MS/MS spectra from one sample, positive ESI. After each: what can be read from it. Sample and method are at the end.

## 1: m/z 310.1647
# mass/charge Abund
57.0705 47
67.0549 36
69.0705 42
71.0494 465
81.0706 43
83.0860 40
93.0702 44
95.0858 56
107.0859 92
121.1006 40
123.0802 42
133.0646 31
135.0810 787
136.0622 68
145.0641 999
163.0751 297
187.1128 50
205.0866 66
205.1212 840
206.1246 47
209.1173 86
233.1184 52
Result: C16H24NO5+; most likely C16H20O5 as [M+NH4]+. No structure assigned.

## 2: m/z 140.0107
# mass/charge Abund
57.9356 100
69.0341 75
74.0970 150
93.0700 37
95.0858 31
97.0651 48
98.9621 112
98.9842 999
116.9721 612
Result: Tentatively Acetoacetamide, CC(=O)CC(N)=O (C4H7NO2, [M+K]+). This ion alone may not settle the call. Estimated probability 0.62.
Fragment ions: 98.9842 C2H4KO2+ (C2H3N lost); 69.0341 C4H5O+ (H2KNO lost)

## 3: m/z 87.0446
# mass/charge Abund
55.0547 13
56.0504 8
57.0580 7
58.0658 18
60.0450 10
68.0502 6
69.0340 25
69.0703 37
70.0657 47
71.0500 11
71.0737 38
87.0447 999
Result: Mass differences fit H2O to 69.0340. Low-mass fragments fit 69.0340 C4H5O+, 55.0547 C4H7+.

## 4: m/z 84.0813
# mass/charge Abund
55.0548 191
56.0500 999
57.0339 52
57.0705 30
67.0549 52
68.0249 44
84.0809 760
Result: Mass differences fit C2H4 to 56.0500. Low-mass fragments fit 67.0549 C5H7+, 56.0500 C3H6N+, 55.0548 C4H7+.

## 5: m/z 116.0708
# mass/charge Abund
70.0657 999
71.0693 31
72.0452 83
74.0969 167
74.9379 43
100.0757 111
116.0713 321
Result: [M+H]+ of C5H9NO2, probably Proline, O=C(O)C1CCCN1. Class: Carboxylic acids and derivatives. Estimated probability 0.79.
Fragment ions: 116.0713 C5H10NO2+ (precursor); 72.0452 C3H6NO+ (C2H4O lost); 70.0657 C4H8N+ pyrrolinium (proline/pyrrolidine immonium)
Candidates for C5H9NO2 [M+H]+, with the chance of each: Proline, O=C(O)C1CCCN1 79%; 2-(prop-1-enylamino)acetic acid, CC=CNCC(=O)O 3%; none of these 18%

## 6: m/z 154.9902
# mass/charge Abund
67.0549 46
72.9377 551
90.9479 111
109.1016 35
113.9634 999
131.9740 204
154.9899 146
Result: Likely inorganic or metal-containing ion. Estimated probability 0.80.

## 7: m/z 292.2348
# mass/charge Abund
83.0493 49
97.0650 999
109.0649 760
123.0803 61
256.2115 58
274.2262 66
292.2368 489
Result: Low-mass fragments fit 97.0650 C6H9O+.

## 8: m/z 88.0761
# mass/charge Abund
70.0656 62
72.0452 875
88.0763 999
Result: C4H10NO+; most likely C4H9NO as [M+H]+. No structure assigned. Estimated probability 0.76.
Fragment ions: 88.0763 C4H10NO+ (precursor); 72.0452 C3H6NO+ (CH4 lost); 70.0656 C4H8N+ (H2O lost)
Candidates for C4H9NO [M+H]+, with the chance of each: Dimethylacetamide, CC(=O)N(C)C 34%; Butyramide, CCCC(N)=O 14%; Isobutyramide, CC(C)C(N)=O 11%; 3-aminobut-3-en-1-ol, C=C(N)CCO 4%; 3-iminobutan-1-ol, CC(=N)CCO 4%; none of these 33%

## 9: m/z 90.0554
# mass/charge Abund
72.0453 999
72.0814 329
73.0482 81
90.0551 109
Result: Mass differences fit H2O to 72.0453.

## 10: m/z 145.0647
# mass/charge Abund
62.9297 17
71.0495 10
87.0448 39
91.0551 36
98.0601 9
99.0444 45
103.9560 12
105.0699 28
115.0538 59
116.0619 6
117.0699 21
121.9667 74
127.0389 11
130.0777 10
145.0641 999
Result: Ion formula C10H9O+; adduct and structure open.

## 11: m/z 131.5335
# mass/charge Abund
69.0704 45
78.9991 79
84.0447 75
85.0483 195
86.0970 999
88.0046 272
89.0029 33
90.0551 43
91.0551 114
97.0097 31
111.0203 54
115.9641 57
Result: No confident match or formula.

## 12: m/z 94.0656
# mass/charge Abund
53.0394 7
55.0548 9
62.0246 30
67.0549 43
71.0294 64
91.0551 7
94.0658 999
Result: Mass differences fit HCN to 67.0549. Low-mass fragments fit 67.0549 C5H7+.

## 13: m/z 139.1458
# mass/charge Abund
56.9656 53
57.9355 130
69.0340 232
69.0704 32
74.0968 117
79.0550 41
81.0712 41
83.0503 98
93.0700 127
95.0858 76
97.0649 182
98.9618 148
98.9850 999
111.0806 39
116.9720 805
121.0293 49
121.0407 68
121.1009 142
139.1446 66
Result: Unknown.

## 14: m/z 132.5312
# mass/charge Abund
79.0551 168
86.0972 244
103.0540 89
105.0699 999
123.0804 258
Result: Unassigned.

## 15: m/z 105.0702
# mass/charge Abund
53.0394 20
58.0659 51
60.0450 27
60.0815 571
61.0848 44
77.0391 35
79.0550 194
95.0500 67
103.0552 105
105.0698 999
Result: Ion formula C8H9+; adduct and structure open.

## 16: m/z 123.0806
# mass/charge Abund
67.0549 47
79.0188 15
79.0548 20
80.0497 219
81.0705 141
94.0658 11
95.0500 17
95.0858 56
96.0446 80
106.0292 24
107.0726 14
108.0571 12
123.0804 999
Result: C8H11O+; most likely C8H10O as [M+H]+. No structure assigned.

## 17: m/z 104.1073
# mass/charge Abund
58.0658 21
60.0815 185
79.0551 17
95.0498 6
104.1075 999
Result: [M]+ of C5H14NO, probably Choline, C[N+](C)(C)CCO. Class: Organonitrogen compounds. Estimated probability 0.80.
Fragment ions: 104.1075 C5H14NO+ (precursor); 60.0815 C3H10N+ protonated trimethylamine; 58.0658 C3H8N+ dimethyliminium
Candidates for C5H14NO [M]+, with the chance of each: Choline, C[N+](C)(C)CCO 80%; none of these 20%

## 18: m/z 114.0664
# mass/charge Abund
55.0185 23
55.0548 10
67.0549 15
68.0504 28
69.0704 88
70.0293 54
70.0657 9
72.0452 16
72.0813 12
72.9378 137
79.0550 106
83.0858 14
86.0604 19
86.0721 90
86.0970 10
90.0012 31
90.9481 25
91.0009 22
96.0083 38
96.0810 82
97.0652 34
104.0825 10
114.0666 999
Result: C4H8N3O+; most likely C4H7N3O as [M+H]+. No structure assigned.

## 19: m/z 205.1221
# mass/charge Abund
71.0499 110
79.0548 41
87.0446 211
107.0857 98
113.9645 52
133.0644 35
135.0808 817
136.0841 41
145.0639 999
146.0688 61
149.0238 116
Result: Ion formula C13H17O2+; adduct and structure open. Estimated probability 0.99.
Fragment ions: 135.0808 C9H11O+ (C4H6O lost); 107.0857 C8H11+ (C5H6O2 lost); 87.0446 C4H7O2+; 79.0548 C6H7+; 71.0499 C4H7O+

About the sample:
Study organism: Rattus norvegicus
Acquired on: Thermo Q Exactive HF-X Orbitrap
Run details: method: positive ion mode, reversed phase HSS T3; material: Rat H9C2 cell line; chromatography: Reversed phase; ACQUITY UPLC HSS T3 (100 x 2.1mm,1.8um)
Study: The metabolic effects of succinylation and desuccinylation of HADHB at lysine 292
